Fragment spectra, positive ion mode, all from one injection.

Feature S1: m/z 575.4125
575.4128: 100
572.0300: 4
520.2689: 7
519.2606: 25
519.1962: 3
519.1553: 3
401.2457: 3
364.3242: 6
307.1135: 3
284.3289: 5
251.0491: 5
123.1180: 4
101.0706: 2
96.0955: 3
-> By mass alone: 123.1180 C9H15+, 101.0706 C4H9N2O+. Formula: undetermined. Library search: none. Elutes at 7.0 min.

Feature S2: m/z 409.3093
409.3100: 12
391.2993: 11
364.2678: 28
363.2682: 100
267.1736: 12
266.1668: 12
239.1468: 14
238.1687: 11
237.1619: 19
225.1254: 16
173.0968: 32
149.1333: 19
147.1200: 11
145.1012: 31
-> Neutral losses: H2O to 391.2993, C2H6O to 363.2682. Ion formula probably C28H41O2+. This scan alone may not settle the call. Elutes at 7.1 min.

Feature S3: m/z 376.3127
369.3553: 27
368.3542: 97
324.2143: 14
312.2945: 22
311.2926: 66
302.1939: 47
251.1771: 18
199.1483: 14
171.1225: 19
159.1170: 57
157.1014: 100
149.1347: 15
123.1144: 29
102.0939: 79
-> By mass alone: 159.1170 C12H15+, 157.1014 C12H13+. Formula: undetermined. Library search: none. Elutes at 7.1 min.

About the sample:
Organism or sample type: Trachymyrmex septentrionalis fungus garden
MS platform: maXis
Material: fungus garden
Method: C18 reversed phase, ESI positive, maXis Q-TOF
Extract: dichloromethane:methanol 2:1
Data set: 3D Trachymyrmex septentrionalis fungus garden deconstruction
